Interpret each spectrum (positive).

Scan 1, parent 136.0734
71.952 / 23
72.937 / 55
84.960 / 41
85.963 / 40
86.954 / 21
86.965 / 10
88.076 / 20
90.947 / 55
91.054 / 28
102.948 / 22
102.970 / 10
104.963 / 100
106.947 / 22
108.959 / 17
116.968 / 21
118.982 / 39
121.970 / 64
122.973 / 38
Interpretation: Likely inorganic or metal-containing ion. Retention 10.0 min.

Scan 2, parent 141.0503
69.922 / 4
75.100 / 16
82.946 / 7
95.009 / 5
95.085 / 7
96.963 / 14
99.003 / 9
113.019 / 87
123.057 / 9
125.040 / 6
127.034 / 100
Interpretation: Losses from the precursor: C2H4 to 113.019. Retention 10.1 min.

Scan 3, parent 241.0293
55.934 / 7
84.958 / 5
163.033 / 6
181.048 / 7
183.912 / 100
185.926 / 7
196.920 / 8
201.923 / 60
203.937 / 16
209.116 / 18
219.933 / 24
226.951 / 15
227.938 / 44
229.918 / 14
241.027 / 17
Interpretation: Composition C12H10NaO2S+; not identified further. This ion alone may not settle the call. Much of the strong signal is not assigned to this ion. Retention 10.1 min.

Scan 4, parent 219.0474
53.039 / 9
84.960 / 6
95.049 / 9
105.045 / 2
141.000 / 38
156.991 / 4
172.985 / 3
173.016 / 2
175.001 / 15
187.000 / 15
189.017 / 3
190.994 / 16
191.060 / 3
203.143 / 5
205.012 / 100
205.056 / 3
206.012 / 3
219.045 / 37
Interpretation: Composition C12H11O2S+; not identified further. Much of the strong signal is not assigned to this ion. Retention 10.1 min.

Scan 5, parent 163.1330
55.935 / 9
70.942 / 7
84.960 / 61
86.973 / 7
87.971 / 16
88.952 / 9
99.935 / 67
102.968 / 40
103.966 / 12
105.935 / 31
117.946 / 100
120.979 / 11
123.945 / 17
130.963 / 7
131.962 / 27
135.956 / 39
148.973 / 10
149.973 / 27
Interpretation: Likely inorganic or metal-containing ion. Retention 10.1 min.

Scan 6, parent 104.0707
58.065 / 100 = C3H8N+ loss of CH2O2
72.052 / 5
86.060 / 6 = C4H8NO+ loss of H2O
99.906 / 5
104.070 / 34 = precursor
Interpretation: C4H10NO2+; most likely C4H9NO2 as [M+H]+. No structure assigned. Retention 10.1 min.
Possible structures for C4H9NO2 [M+H]+ (probability): 3-amino-1-hydroxybutan-2-one, CC(N)C(=O)CO: 0.14 | N-Ethylglycine, CCNCC(=O)O: 0.05 | Dimethylglycine, CN(C)CC(=O)O: 0.05 | none of these: 0.76

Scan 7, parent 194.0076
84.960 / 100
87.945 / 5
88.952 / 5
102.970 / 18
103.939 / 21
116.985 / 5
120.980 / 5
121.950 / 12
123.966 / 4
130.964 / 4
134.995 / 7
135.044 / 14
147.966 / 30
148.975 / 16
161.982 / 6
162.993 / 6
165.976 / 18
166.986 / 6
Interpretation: Likely inorganic or metal-containing ion. Retention 10.1 min.

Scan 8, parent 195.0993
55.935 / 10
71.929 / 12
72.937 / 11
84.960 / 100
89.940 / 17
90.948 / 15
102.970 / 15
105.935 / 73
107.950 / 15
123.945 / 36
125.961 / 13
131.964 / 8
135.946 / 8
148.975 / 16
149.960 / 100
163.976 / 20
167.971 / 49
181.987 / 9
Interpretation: Likely inorganic or metal-containing ion. Retention 10.1 min.

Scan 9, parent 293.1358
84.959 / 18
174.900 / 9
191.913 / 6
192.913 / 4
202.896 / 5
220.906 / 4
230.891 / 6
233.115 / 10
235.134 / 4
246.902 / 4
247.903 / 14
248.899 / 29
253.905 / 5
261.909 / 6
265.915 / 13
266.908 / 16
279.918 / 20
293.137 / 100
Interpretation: Likely inorganic or metal-containing ion. Retention 10.1 min.

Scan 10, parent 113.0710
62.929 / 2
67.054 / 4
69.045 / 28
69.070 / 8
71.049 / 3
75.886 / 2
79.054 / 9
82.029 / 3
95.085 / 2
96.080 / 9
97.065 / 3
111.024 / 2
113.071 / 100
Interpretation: C5H9N2O+; most likely C5H8N2O as [M+H]+. No structure assigned. Retention 10.1 min.

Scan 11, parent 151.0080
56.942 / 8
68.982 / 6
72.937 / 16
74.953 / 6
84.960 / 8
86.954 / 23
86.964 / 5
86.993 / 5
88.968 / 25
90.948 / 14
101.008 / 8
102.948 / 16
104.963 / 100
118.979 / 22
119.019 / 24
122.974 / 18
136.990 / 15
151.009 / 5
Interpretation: Likely inorganic or metal-containing ion. Retention 10.1 min.

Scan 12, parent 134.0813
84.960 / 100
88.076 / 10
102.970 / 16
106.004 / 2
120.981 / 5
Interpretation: Ion formula probably C5H12NO3+. This ion alone may not settle the call. Much of the strong signal is not assigned to this ion. Retention 10.1 min.

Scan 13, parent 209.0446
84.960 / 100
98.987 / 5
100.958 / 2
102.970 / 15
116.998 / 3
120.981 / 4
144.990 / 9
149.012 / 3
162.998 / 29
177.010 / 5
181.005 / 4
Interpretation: Probably not a sample metabolite as such: calcium adduct ion, CaC5H12N3O2Na+. Retention 10.1 min.

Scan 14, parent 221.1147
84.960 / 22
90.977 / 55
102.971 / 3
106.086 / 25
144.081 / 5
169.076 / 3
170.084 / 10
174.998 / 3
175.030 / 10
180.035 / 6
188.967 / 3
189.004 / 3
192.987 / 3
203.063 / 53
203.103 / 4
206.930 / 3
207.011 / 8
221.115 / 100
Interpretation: Unassigned. Retention 10.2 min.

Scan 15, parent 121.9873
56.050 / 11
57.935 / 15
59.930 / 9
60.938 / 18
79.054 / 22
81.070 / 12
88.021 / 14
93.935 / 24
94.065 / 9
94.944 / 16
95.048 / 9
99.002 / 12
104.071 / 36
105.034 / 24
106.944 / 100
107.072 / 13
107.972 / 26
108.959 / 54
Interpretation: Likely inorganic or metal-containing ion. A better scan would help confirm this. Retention 10.2 min.

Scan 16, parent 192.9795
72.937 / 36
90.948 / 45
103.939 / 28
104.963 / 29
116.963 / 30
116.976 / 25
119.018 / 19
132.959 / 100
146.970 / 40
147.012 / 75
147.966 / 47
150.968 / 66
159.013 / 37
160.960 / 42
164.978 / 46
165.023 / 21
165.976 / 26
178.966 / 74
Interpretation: Likely inorganic or metal-containing ion. Retention 10.2 min.

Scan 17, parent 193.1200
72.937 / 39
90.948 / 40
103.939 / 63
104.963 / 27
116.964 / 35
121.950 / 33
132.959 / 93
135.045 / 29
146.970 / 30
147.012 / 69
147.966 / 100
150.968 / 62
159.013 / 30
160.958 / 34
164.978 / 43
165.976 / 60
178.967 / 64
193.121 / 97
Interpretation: Likely inorganic or metal-containing ion. Retention 10.2 min.

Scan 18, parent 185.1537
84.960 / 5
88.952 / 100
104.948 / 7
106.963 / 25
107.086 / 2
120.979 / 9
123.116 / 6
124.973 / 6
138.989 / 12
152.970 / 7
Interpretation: Ion formula probably C11H21O2+. Much of the strong signal is not assigned to this ion. Retention 10.2 min.

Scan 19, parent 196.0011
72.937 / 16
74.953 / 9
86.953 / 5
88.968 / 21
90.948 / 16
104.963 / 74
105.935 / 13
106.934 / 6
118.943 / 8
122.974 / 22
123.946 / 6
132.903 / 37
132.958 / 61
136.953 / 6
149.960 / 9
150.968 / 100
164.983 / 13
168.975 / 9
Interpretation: Likely inorganic or metal-containing ion. Retention 10.2 min.

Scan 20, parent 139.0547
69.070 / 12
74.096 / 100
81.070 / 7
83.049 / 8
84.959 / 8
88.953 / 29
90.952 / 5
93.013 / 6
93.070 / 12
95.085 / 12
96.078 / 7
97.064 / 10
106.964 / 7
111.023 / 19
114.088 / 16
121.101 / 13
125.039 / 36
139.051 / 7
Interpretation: Losses from the precursor: C2H4 to 111.023. Retention 10.2 min.

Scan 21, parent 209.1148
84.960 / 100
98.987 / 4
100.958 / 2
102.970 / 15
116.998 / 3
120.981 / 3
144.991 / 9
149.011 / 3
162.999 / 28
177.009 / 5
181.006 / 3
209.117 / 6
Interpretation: Ion formula probably C10H18NaO3+. This ion alone may not settle the call. Much of the strong signal is not assigned to this ion. Retention 10.2 min.

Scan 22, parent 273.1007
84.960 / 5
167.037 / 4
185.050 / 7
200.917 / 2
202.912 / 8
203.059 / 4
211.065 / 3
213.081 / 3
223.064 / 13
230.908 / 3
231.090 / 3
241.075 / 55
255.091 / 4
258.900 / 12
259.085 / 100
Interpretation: Likely metal adduct ion. Retention 10.2 min.

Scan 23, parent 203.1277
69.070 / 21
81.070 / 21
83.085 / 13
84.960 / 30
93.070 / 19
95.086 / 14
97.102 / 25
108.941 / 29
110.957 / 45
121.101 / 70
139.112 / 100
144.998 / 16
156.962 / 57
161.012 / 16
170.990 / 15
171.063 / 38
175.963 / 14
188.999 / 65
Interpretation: Losses from the precursor: CH2O2 + H2O to 139.112. Retention 10.2 min.

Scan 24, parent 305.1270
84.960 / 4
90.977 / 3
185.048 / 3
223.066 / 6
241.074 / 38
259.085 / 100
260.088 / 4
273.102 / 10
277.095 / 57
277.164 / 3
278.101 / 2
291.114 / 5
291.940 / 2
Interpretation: Losses from the precursor: C2H4 to 277.095, C2H6O to 259.085. Retention 10.2 min.

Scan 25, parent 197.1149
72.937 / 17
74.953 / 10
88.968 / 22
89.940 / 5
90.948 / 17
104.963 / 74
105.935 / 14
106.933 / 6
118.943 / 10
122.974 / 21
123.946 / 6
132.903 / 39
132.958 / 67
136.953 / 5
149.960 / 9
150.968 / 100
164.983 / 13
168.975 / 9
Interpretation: Likely inorganic or metal-containing ion. Retention 10.2 min.

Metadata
Species: Mus musculus
Mass spectrometer: Q Exactive HF
Study design: Metabolomic profiling of mouse pancreatic islets exposed to inorganic arsenic and its metabolites to find metabolic pathways linked to impaired insulin secretion and diabetes.
Material: pancreatic islets
Data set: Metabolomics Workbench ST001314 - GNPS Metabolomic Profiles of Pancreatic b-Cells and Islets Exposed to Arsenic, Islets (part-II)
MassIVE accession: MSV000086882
